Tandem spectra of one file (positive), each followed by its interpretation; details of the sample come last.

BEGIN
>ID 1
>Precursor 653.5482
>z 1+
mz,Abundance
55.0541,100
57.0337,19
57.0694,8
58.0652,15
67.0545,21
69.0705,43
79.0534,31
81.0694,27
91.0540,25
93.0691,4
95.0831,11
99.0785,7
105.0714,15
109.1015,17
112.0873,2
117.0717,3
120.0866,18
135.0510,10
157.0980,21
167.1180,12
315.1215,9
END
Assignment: Ion C43H73O4+, likely [M+H-H2O]+ of C43H74O5; structure open. A better scan would help confirm this. Confidence 0.72. Observed at 14.4 min.
Peak formulas, by exact mass: m/z 109.1015 C8H13+ | m/z 93.0691 C7H9+ | m/z 91.0540 C7H7+ | m/z 81.0694 C6H9+ | m/z 79.0534 C6H7+ | m/z 69.0705 C5H9+ | m/z 67.0545 C5H7+ | m/z 57.0694 C4H9+ | m/z 57.0337 C3H5O+ | m/z 55.0541 C4H7+

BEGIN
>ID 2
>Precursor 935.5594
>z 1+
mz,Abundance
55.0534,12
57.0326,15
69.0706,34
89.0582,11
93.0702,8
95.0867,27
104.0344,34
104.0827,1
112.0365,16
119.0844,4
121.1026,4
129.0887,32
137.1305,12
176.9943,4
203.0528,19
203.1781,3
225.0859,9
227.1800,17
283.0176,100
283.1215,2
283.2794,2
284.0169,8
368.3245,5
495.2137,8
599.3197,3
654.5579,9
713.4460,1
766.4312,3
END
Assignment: Probably PI 40:5, C49H85O13P, as [M+Na]+. Confidence 0.74. Observed at 14.4 min.
Peak formulas, by exact mass: m/z 283.0176 C6H13NaO9P+ | m/z 227.1800 C17H23+ | m/z 203.0528 C6H12NaO6+ | m/z 93.0702 C7H9+ | m/z 69.0706 C5H9+ | m/z 57.0326 C3H5O+ | m/z 55.0534 C4H7+

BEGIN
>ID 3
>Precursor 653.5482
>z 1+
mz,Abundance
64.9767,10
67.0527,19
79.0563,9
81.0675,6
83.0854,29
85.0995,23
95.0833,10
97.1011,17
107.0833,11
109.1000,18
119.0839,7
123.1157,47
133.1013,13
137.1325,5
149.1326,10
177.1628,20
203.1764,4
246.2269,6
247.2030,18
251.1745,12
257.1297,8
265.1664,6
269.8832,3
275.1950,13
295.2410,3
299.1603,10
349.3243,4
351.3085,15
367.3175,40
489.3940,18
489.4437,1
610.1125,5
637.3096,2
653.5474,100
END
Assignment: Best ion formula, uncertain: C43H73O4+. A better scan would help confirm this. Observed at 14.4 min.

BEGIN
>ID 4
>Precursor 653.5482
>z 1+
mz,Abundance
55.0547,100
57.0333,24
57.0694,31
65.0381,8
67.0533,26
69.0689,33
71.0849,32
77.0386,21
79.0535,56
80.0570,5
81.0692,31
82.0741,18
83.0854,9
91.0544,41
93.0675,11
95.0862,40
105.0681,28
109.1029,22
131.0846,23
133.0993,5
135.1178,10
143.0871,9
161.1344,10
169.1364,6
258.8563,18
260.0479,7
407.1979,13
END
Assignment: Ion C43H73O4+, likely [M+H-H2O]+ of C43H74O5; structure open. A better scan would help confirm this. Confidence 0.79. Observed at 14.4 min.
Peak formulas, by exact mass: m/z 131.0846 C10H11+ | m/z 95.0862 C7H11+ | m/z 91.0544 C7H7+ | m/z 83.0854 C6H11+ | m/z 81.0692 C6H9+ | m/z 79.0535 C6H7+ | m/z 77.0386 C6H5+ | m/z 71.0849 C5H11+ | m/z 69.0689 C5H9+ | m/z 67.0533 C5H7+ | m/z 65.0381 C5H5+ | m/z 57.0694 C4H9+ | m/z 57.0333 C3H5O+ | m/z 55.0547 C4H7+

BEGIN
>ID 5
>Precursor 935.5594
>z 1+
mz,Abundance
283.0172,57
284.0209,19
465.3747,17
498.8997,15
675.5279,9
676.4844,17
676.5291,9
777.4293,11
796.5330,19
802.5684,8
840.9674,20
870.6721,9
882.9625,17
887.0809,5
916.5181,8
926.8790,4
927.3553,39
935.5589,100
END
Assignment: Probably PI 40:5, C49H85O13P, as [M+Na]+. Observed at 14.4 min.

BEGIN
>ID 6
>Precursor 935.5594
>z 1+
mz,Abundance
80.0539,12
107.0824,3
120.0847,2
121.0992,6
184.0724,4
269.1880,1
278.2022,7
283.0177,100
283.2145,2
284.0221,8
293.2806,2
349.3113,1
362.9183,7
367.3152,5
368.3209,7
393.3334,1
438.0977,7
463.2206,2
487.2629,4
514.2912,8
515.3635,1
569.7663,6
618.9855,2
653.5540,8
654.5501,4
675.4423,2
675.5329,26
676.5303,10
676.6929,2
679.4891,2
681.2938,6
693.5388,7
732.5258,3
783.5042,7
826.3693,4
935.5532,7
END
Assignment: Probably PI 40:5, C49H85O13P, as [M+Na]+. Confidence 0.74. Observed at 14.4 min.
Peak formulas, by exact mass: m/z 935.5532 C49H85NaO13P+ (precursor) | m/z 283.0177 C6H13NaO9P+

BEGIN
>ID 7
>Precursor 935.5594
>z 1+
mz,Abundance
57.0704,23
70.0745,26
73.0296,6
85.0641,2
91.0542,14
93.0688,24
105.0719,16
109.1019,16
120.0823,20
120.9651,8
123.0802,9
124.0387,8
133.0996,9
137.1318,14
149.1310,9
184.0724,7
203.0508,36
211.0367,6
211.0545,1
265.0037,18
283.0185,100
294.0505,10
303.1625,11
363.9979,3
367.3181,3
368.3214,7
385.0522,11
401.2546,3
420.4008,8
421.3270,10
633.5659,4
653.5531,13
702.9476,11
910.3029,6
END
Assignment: Small ions: 137.1318 C10H17+, 109.1019 C8H13+, 91.0542 C7H7+, 57.0704 C4H9+. No formula scored well. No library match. Observed at 14.4 min.

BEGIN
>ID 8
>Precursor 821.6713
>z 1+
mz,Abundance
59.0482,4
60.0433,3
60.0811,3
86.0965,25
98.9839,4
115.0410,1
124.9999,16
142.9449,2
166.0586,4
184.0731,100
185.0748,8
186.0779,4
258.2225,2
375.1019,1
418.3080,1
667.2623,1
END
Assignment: Best ion formula, uncertain: C45H94N2O8P+. Confidence 0.79. Observed at 14.5 min.
Peak formulas, by exact mass: m/z 184.0731 C5H15NO4P+ | m/z 124.9999 C2H6O4P+ | m/z 86.0965 C5H12N+

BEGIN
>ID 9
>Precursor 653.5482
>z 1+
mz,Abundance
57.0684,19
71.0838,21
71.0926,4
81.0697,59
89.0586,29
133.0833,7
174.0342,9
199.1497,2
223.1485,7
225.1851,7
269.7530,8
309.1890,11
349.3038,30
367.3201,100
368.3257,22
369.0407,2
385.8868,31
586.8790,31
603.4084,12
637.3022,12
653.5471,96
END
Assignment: Best ion formula, uncertain: C43H73O4+. A better scan would help confirm this. Observed at 14.5 min.

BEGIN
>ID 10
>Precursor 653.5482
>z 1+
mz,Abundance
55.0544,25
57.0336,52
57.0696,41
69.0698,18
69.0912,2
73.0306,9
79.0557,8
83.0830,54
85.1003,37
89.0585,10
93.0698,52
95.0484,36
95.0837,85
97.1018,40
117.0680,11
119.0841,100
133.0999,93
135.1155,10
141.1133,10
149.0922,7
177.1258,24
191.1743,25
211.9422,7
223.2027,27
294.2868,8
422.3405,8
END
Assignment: Best ion formula, uncertain: C43H73O4+. A better scan would help confirm this. Observed at 14.5 min.

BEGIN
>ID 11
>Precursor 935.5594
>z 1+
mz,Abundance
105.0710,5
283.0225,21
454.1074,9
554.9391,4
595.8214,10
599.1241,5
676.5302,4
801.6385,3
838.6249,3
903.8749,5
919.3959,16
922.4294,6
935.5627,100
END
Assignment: Composition C49H85NaO13P+; not identified further. A better scan would help confirm this. Observed at 14.5 min.

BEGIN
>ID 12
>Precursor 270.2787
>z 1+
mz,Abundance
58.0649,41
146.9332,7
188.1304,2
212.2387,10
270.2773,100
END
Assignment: Best ion formula, uncertain: C17H36NO+. Confidence 0.85. Observed at 14.5 min.
Peak formulas, by exact mass: m/z 270.2773 C17H36NO+ (precursor) | m/z 58.0649 C3H8N+

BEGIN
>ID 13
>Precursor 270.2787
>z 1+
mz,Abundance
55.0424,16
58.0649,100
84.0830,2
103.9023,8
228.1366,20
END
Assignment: Best ion formula, uncertain: C17H36NO+. Confidence 0.81. Observed at 14.5 min.
Peak formulas, by exact mass: m/z 58.0649 C3H8N+

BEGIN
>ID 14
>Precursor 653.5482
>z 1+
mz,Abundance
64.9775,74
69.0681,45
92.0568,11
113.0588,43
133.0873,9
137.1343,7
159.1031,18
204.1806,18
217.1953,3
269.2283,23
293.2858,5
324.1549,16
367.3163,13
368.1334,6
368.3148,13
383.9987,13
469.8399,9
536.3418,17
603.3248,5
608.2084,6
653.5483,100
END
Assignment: Best ion formula, uncertain: C43H73O4+. A better scan would help confirm this. Some main peaks are unassigned, so the spectrum may be mixed. Observed at 14.5 min.

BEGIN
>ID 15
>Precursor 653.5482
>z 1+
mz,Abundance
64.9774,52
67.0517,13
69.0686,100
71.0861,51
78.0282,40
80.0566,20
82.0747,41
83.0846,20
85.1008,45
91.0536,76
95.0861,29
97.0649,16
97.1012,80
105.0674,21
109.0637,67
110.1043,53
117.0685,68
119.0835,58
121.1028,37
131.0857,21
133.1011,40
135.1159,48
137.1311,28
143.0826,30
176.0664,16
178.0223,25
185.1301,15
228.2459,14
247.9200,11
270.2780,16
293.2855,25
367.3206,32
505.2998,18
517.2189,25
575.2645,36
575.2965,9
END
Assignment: Best ion formula, uncertain: C43H73O4+. A better scan would help confirm this. Observed at 14.5 min.

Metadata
Sample origin: Tunicata
MS platform: 6545 Q-TOF LC/MS
Study design: Tunicates (mainly Didemnum and Lissoclinum) were collected in 2018 and extracted for LC-MS/MS natural product profiling. The runs are specimen extracts, fractions and blanks.
Preparation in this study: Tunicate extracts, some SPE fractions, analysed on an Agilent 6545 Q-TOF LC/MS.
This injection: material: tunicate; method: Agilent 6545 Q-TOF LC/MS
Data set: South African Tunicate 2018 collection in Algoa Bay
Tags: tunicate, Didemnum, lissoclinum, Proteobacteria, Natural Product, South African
